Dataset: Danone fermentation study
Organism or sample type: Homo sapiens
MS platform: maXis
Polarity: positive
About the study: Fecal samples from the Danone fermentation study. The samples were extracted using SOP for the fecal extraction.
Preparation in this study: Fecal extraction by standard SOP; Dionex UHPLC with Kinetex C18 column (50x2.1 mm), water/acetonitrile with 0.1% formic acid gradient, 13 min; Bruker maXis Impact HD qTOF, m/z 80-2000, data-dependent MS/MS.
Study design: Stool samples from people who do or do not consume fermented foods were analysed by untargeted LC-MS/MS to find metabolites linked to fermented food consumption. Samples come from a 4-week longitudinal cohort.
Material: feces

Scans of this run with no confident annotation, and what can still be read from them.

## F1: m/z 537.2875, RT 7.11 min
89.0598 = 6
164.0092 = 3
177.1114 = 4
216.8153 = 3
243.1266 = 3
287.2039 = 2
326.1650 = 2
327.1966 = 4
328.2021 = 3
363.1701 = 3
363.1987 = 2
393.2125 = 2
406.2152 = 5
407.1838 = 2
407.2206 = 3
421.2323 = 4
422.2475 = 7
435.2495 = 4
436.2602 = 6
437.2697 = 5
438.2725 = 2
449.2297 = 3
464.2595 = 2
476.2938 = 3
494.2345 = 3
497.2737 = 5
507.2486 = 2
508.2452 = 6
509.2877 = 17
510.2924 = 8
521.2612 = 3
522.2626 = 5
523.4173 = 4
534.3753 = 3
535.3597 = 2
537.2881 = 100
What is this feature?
Best ion formula, uncertain: C33H37N4O3+. This scan alone may not settle the call.

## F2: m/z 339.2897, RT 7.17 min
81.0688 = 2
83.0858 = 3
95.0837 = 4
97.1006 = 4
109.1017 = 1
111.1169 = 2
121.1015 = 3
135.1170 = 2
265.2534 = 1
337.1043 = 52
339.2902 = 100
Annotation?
Best ion formula, uncertain: C21H39O3+. This scan alone may not settle the call.

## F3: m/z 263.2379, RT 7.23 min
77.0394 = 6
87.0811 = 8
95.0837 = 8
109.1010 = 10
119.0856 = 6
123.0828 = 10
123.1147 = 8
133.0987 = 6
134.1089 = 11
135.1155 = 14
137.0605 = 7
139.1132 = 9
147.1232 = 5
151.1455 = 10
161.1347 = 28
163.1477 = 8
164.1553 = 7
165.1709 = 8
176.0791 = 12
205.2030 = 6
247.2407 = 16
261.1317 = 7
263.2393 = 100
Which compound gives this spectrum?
Composition C18H31O+; not identified further. This scan alone may not settle the call.

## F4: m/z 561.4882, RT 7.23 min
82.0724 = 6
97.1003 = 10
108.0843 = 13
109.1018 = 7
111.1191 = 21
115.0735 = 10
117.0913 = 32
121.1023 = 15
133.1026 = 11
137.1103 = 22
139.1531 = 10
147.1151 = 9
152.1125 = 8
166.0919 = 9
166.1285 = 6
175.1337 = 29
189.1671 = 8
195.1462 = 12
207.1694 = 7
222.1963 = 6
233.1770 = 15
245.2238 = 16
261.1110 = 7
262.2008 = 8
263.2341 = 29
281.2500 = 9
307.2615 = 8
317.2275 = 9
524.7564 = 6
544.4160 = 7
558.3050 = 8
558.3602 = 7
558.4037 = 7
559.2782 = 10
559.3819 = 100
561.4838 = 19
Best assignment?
Best ion formula, uncertain: C36H65O4+. Much of the strong signal is not assigned to this ion.

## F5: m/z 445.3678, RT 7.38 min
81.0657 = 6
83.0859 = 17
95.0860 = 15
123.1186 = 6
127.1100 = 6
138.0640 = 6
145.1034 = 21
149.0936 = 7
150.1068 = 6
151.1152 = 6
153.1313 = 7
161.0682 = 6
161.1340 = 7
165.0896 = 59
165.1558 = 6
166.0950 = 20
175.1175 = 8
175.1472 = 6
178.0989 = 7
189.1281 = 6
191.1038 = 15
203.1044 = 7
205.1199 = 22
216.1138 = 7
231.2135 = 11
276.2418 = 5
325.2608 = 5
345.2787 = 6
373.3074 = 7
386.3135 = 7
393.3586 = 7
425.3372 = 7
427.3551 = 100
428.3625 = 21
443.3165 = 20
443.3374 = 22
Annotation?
Best ion formula, uncertain: C29H49O3+.

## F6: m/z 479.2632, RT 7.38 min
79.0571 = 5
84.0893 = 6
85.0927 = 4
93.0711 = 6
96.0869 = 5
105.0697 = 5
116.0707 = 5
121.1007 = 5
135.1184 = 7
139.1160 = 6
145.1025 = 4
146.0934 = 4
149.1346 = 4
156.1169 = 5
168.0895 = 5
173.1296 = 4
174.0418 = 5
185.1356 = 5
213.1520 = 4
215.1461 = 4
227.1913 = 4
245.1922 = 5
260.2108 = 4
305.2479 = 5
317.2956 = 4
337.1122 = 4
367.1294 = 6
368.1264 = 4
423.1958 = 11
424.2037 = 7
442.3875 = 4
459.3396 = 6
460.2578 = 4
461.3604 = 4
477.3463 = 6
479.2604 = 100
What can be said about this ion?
Best ion formula, uncertain: C24H40NaO8+. This scan alone may not settle the call.

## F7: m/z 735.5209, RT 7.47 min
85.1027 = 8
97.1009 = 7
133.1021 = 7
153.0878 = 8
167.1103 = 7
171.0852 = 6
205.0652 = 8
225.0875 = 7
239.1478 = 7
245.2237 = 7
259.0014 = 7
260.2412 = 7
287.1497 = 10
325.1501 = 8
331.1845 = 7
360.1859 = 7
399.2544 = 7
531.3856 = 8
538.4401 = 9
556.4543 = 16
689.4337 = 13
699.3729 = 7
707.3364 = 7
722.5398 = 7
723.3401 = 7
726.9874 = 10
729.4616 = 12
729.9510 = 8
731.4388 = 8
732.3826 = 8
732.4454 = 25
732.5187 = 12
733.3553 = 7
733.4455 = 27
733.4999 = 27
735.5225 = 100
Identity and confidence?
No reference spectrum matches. Formula: undetermined. Low-mass fragments fit 133.1021 C10H13+, 97.1009 C7H13+.

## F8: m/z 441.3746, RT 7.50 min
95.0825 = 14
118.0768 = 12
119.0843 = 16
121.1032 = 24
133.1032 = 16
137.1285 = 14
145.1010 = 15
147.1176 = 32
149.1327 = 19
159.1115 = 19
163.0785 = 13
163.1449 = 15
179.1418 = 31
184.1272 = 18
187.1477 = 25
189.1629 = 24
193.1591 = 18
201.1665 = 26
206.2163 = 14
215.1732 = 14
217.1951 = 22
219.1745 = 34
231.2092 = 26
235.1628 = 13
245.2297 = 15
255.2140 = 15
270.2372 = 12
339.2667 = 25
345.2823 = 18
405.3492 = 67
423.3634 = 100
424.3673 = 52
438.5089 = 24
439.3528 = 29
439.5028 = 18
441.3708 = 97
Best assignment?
Best ion formula, uncertain: C30H49O2+.

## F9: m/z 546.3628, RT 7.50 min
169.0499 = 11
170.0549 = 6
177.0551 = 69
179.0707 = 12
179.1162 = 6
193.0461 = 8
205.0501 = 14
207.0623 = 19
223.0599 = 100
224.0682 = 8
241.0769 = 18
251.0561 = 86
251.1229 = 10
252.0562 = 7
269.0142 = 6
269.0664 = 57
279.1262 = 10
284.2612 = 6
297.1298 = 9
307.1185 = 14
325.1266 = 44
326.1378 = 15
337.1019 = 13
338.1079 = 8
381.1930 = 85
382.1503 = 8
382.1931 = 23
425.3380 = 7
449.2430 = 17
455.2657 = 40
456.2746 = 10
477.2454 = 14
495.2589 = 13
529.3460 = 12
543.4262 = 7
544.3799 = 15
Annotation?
Best ion formula, uncertain: C28H52NO9+. This ion alone may not settle the call. Confidence 0.52.
Peak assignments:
- 169.0499: C8H9O4+
- 177.0551: C10H9O3+
- 179.0707: C10H11O3+
- 205.0501: C11H9O4+
- 223.0599: C11H11O5+
- 251.0561: C12H11O6+
- 269.0664: C12H13O7+
- 279.1262: C18H17NO2+•
- 456.2746: C24H40O8+•

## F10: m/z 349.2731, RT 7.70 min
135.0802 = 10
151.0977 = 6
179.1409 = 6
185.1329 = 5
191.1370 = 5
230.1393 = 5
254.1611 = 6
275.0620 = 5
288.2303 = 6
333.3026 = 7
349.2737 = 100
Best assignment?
Best ion formula, uncertain: C22H37O3+.

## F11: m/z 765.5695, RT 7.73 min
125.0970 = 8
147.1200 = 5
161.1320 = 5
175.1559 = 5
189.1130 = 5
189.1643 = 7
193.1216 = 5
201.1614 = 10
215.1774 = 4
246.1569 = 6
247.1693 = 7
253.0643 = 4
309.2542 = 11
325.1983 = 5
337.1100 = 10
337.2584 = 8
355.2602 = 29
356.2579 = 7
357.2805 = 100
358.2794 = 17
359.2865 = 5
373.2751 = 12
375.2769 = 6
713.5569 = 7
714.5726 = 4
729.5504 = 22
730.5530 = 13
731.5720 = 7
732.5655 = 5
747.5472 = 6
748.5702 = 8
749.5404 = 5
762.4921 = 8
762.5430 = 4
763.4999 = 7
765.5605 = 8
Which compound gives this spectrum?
Composition C48H77O7+; not identified further. This scan alone may not settle the call. Confidence 0.92.
Peak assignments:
- 125.0970: C8H13O+
- 161.1320: C12H17+
- 189.1130: C9H17O4+
- 189.1643: C14H21+
- 247.1693: C16H23O2+
- 337.2584: C17H37O6+
- 357.2805: C24H37O2+
- 373.2751: C24H37O3+
- 375.2769: C20H39O6+
- 729.5504: C48H73O5+ (2 H2O lost)
- 730.5530: C48H74O5+•
- 749.5404: C47H73O7+ (CH4 lost)
- 765.5605: C48H77O7+ precursor
Ranked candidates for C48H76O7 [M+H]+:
- CC(CCC(=O)OC1CCC2(C)C(C1)CC(O)C1C2CCC2(C)C(C(C)CCC(=O)O)CCC12)C1CCC2C3C(=O)CC4CC(O)CCC4(C)C3CCC12C, p=11%
- something else, p=89%

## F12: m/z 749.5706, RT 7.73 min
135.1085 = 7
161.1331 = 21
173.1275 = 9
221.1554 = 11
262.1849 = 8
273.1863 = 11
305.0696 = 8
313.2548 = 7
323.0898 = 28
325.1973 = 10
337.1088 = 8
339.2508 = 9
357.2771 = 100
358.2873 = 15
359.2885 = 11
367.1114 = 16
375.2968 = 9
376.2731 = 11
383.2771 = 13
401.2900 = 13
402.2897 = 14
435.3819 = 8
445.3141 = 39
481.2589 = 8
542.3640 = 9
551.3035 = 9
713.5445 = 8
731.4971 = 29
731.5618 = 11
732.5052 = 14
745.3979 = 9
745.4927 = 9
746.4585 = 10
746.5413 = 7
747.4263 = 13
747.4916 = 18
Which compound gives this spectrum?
Composition C48H77O6+; not identified further. This scan alone may not settle the call.

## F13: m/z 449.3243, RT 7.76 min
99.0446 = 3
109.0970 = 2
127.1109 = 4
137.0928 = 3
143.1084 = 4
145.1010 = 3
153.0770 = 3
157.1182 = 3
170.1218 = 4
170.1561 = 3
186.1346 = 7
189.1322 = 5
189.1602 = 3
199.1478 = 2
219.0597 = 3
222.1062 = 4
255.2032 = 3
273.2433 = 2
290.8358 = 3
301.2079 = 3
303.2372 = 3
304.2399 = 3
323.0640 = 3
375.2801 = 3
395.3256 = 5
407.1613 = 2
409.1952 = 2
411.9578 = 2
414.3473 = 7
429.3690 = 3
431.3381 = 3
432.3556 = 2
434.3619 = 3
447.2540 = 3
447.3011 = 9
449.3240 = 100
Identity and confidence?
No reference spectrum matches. Formula: undetermined. Low-mass fragments fit 145.1010 C11H13+, 99.0446 C5H7O2+.

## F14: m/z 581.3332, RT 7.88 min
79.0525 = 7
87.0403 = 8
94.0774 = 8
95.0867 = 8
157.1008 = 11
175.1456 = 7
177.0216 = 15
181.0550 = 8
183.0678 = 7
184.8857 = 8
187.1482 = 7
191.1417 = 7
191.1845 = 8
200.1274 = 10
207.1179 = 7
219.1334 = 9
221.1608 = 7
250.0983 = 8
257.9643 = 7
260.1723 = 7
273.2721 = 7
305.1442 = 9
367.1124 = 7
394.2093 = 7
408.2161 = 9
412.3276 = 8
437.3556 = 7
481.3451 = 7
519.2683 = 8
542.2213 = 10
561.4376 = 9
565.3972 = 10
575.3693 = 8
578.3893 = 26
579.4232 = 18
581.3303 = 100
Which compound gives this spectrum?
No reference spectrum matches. Formula: undetermined. Low-mass fragments fit 157.1008 C12H13+, 95.0867 C7H11+.

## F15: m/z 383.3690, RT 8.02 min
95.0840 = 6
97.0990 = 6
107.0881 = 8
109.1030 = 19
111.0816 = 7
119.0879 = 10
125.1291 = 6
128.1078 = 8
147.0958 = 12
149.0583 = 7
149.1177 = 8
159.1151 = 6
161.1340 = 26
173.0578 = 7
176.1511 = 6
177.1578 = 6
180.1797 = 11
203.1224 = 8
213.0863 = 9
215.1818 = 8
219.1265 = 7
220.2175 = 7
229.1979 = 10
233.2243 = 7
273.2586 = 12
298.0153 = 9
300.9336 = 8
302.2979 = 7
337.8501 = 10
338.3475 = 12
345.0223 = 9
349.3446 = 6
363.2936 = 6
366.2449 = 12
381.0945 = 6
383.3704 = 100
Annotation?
Best ion formula, uncertain: C28H47+. This scan alone may not settle the call.
